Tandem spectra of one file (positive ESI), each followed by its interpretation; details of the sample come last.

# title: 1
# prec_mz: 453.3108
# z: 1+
453.310 <999>(C28H41N2O3+ (precursor)) 341.185 <630>(C20H25N2O3+) 248.128 <219>(C14H18NO3+) 177.054 <103>(C10H9O3+) 383.232 <90>(C23H31N2O3+ loss of C5H10)
385.250 <25> 136.112 <24>
//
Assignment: Best ion formula, uncertain: C28H41N2O3+. (p = 0.75). Elutes at 344 s.

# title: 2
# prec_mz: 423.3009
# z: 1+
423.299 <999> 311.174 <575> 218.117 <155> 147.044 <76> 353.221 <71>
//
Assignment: Best ion formula, uncertain: C27H39N2O2+. Elutes at 345 s.

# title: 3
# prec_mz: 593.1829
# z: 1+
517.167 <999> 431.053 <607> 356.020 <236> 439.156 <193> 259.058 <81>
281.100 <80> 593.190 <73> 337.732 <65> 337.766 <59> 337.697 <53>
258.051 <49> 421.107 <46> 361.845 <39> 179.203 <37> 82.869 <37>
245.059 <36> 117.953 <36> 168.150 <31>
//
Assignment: Ion C26H34NaO14+, likely [M+Na]+ of C26H34O14; structure open. Elutes at 346 s.

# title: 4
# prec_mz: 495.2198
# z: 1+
495.219 <999>(C23H36NaO10+ (precursor)) 355.172 <798>(C16H28NaO7+) 341.083 <292> 343.099 <156>(C13H20NaO9+) 201.037 <144>(C6H10NaO6+)
477.207 <84> 203.053 <71>(C6H12NaO6+) 337.162 <52>(C16H26NaO6+) 218.118 <31> 325.088 <29>
//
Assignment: Ion C23H36NaO10+, likely [M+Na]+ of C23H36O10; structure open. (p = 0.74). Elutes at 346 s.

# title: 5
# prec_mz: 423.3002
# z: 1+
423.299 <999>(C27H39N2O2+ (precursor)) 311.175 <548>(C19H23N2O2+) 218.117 <179>(C13H16NO2+) 147.044 <92>(C9H7O2+) 353.223 <86>(C22H29N2O2+ loss of C5H10)
//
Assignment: Best ion formula, uncertain: C27H39N2O2+. (p = 0.54). Elutes at 347 s.

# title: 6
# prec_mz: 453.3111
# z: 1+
453.310 <999>(C28H41N2O3+ (precursor)) 341.185 <538>(C20H25N2O3+) 248.128 <207>(C14H18NO3+) 177.054 <105>(C10H9O3+) 383.232 <68>(C23H31N2O3+ loss of C5H10)
385.247 <23> 213.111 <20> 127.039 <18> 147.044 <17> 136.112 <16>
//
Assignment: Best ion formula, uncertain: C28H41N2O3+. (p = 0.75). Elutes at 348 s.

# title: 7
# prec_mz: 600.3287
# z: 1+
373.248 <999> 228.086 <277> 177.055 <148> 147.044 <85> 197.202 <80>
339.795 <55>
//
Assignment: Best ion formula, uncertain: C30H48NO11+. The selected precursor is its M+2 isotope peak. Elutes at 348 s.

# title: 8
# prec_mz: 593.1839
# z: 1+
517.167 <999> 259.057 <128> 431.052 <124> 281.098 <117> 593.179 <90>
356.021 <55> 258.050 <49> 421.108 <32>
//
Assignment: Best ion formula, uncertain: C28H33O14+. This scan alone may not settle the call. Elutes at 349 s.

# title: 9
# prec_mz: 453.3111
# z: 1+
453.310 <999>(C28H41N2O3+ (precursor)) 341.185 <531>(C20H25N2O3+) 248.127 <189>(C14H18NO3+) 177.054 <100>(C10H9O3+) 383.232 <68>
136.112 <21> 385.245 <20>
//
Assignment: Best ion formula, uncertain: C28H41N2O3+. (p = 0.75). Elutes at 349 s.

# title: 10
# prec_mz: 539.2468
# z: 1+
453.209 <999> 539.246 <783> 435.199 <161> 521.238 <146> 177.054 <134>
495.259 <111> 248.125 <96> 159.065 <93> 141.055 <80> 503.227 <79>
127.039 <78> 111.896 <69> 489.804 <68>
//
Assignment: Precursor loses H2O to 521.238, CO2 to 495.259. Low-mass fragments fit 159.065 C7H11O4+, 141.055 C7H9O3+, 127.039 C6H7O3+. Formula: undetermined. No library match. Elutes at 349 s.

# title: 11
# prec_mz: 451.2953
451.294 <999>(C28H39N2O3+ (precursor)) 248.128 <334>(C14H18NO3+) 177.054 <140>(C10H9O3+) 204.174 <102>(C14H22N+) 407.297 <22>
//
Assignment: Best ion formula, uncertain: C28H39N2O3+. (p = 0.65). Elutes at 349 s.

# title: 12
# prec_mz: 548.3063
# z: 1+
159.065 <999>(C7H11O4+) 141.054 <576>(C7H9O3+) 127.039 <180>(C6H7O3+) 285.096 <151>(C13H17O7+) 123.044 <109>(C7H7O2+)
109.029 <96>(C6H5O2+) 97.029 <92>(C5H5O2+) 267.085 <62> 303.105 <62> 145.050 <49>(C6H9O4+)
213.076 <48>(C10H13O5+) 298.702 <47> 120.997 <45> 52.052 <41> 52.076 <31>
//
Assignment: Best ion formula, uncertain: C26H46NO11+. (p = 0.84). Elutes at 350 s.

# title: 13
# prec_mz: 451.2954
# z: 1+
451.294 <999>(C28H39N2O3+ (precursor)) 248.128 <572>(C14H18NO3+) 177.054 <307>(C10H9O3+) 204.174 <163>(C14H22N+)
//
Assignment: Best ion formula, uncertain: C28H39N2O3+. (p = 0.65). Elutes at 350 s.

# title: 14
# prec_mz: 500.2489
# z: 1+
157.101 <999>(C12H13+) 143.085 <536>(C11H11+) 199.147 <427> 428.295 <84> 305.988 <77>
119.086 <70>(C9H11+) 168.162 <67> 111.945 <67> 170.884 <64>
//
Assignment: Ion C24H38NO10+, likely [M+NH4]+ of C24H34O10; structure open. Class: Prenol lipids. (p = 0.90). Elutes at 351 s.

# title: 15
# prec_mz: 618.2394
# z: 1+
207.065 <999>(C11H11O4+) 87.081 <985>(C5H11O+) 231.050 <490>(C9H11O7+) 249.079 <425>(C16H11NO2+•) 213.039 <226>(C9H9O6+)
127.039 <212>(C6H7O3+) 109.029 <104>(C6H5O2+) 145.050 <70>(C6H9O4+) 97.029 <60>(C5H5O2+) 175.191 <58>
//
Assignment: Best ion formula, uncertain: C27H40NO15+. (p = 0.78). Elutes at 352 s.

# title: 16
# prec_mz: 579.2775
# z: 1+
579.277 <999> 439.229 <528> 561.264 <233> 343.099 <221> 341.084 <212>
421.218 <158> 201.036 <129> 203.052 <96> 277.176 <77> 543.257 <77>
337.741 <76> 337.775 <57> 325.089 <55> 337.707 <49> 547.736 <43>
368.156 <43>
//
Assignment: Ion C28H44NaO11+, likely [M+Na]+ of C28H44O11; structure open. Elutes at 352 s.

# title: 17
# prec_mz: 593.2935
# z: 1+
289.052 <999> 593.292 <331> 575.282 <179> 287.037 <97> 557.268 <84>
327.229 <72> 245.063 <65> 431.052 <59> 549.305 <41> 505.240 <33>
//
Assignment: Ion C29H46NaO11+, likely [M+Na]+ of C29H46O11; structure open. Elutes at 352 s.

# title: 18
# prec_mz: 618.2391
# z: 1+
87.081 <999>(C5H11O+) 207.065 <671>(C11H11O4+) 231.049 <388>(C9H11O7+) 249.079 <272>(C16H11NO2+•) 127.039 <204>(C6H7O3+)
57.071 <123>(C4H9+) 145.049 <120>(C6H9O4+) 213.039 <95>(C9H9O6+) 97.029 <76>(C5H5O2+) 109.029 <65>(C6H5O2+)
340.311 <55> 460.683 <52> 334.886 <47> 201.167 <45> 563.767 <43>
103.033 <42> 55.055 <40> 85.029 <37>
//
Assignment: Best ion formula, uncertain: C27H40NO15+. (p = 0.78). Elutes at 352 s.

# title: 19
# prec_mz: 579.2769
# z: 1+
579.275 <999>(C28H44NaO11+ (precursor)) 439.230 <531>(C21H36NaO8+) 343.101 <306>(C13H20NaO9+) 341.085 <289>(C13H18NaO9+) 561.265 <276>
201.037 <151>(C6H10NaO6+) 421.218 <102> 196.975 <85> 495.851 <83> 535.685 <83>
494.012 <77> 300.259 <74> 303.723 <70> 241.992 <67> 189.812 <66>
244.299 <66> 178.841 <61> 51.034 <47>
//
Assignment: Best ion formula, uncertain: C28H44NaO11+. (p = 0.70). Elutes at 353 s.

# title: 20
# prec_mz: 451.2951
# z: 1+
451.294 <999>(C28H39N2O3+ (precursor)) 248.128 <693>(C14H18NO3+) 177.054 <376>(C10H9O3+) 204.174 <153>(C14H22N+)
//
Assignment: Best ion formula, uncertain: C28H39N2O3+. (p = 0.65). Elutes at 353 s.

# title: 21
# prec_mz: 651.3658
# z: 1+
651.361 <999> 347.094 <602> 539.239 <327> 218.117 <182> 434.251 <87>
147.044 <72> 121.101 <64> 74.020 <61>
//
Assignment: Best ion formula, uncertain: C35H53O11+. The selected precursor is its M+2 isotope peak. Elutes at 354 s.

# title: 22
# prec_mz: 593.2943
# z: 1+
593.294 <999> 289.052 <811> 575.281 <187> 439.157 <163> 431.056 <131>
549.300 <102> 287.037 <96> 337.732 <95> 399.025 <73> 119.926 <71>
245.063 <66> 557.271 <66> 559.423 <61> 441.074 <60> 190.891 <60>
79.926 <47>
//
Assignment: The ion is C29H46NaO11+. This scan alone may not settle the call. Elutes at 355 s.

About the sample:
Source: Citrus limonia
Instrument: Orbitrap Fusion
Setting: botanical garden, adult live plants
Material: stem
Dataset: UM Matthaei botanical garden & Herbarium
